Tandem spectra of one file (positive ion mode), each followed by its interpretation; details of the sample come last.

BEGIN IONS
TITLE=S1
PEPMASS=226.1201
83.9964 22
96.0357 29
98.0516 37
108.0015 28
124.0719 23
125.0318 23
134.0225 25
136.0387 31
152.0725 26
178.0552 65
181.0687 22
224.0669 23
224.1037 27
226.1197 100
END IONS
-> Tentative composition C10H16N3O3+. Much of the strong signal is not assigned to this ion. RT 30 s.

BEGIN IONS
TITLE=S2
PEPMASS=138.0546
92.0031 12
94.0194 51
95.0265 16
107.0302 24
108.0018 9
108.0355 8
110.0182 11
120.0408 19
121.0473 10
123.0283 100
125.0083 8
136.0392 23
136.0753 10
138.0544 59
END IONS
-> Tentative composition C7H8NO2+. Much of the strong signal is not assigned to this ion. RT 35 s.

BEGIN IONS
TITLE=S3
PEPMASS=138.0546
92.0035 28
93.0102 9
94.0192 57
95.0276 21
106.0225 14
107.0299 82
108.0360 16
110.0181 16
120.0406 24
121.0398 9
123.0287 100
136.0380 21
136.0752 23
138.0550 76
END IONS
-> Tentative composition C7H8NO2+. A better scan would help confirm this. Much of the strong signal is not assigned to this ion. RT 39 s.

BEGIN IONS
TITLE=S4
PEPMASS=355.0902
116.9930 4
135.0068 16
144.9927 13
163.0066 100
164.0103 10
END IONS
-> Candidate ion formulas, none certain: C16H14F3N2O4+, score 0.19. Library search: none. RT 39 s.

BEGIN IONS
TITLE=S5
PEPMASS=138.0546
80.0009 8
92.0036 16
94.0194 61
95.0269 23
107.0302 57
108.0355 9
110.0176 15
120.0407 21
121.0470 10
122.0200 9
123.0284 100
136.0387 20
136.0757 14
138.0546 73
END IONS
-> Tentative composition C7H8NO2+. Much of the strong signal is not assigned to this ion. RT 37 s.

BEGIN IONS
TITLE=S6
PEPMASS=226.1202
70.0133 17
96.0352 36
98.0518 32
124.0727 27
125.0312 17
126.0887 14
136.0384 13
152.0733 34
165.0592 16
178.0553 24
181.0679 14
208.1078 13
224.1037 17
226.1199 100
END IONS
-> Tentative composition C10H16N3O3+. Much of the strong signal is not assigned to this ion. RT 33 s.

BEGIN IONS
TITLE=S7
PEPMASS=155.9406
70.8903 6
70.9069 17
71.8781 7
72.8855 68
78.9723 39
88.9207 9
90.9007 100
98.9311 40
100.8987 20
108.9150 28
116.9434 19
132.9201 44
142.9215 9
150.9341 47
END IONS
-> Reads as inorganic or metal-containing ion. RT 1 s.

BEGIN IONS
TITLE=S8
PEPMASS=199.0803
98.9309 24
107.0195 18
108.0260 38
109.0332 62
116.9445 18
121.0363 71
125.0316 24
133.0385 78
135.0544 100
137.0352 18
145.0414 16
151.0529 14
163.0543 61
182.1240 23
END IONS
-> No formula scored well. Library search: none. RT 27 s.

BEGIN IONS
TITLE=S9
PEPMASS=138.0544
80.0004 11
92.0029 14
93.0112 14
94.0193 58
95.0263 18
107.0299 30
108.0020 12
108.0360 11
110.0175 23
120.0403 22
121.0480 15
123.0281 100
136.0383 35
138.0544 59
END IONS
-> Tentative composition C7H8NO2+. Much of the strong signal is not assigned to this ion. RT 34 s.

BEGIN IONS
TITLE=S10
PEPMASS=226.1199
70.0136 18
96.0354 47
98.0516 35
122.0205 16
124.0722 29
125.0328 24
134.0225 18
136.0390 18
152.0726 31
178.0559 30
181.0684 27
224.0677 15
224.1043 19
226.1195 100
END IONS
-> Tentative composition C10H16N3O3+. Much of the strong signal is not assigned to this ion. RT 37 s.

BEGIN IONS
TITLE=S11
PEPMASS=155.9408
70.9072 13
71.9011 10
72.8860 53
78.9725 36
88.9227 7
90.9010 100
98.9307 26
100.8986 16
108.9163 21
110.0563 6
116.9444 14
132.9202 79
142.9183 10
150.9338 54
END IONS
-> Reads as inorganic or metal-containing ion. RT 3 s.

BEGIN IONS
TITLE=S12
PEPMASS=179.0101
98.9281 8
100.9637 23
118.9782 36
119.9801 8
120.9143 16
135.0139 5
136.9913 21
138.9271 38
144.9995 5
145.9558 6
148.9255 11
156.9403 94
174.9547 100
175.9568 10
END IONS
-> Reads as inorganic or metal-containing ion. RT 13 s.

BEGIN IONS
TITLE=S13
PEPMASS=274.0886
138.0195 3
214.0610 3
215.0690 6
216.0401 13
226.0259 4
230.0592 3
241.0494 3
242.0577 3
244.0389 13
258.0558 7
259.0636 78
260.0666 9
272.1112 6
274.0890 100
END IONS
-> Candidate ion formulas, none certain: C15H13FNO3+, score 0.08. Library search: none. RT 41 s.

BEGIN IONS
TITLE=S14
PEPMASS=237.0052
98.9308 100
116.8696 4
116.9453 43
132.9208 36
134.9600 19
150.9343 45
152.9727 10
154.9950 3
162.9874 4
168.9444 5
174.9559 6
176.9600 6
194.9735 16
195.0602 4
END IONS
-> Reads as inorganic or metal-containing ion. RT 10 s.

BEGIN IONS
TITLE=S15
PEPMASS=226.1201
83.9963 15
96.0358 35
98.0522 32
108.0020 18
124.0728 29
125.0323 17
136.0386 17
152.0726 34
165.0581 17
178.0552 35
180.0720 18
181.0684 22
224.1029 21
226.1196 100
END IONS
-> Tentative composition C10H16N3O3+. Much of the strong signal is not assigned to this ion. RT 32 s.

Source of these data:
Sample origin: Paenibacillus peoriae
Instrument: impact HD
Study design: Bacterial strains (Paenibacillus peoriae, Pseudomonas fluorescens and an unknown Paenibacillus) were grown on ground coffee and sampled over a time course of 0 to 7 days. Coffee without inoculum serves as a matrix control.
This injection: material: ground coffee culture extract; time: day 7; extract: 50% methanol in water
Dataset: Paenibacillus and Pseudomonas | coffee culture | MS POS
Keywords: Coffee, Microbial culture
Repository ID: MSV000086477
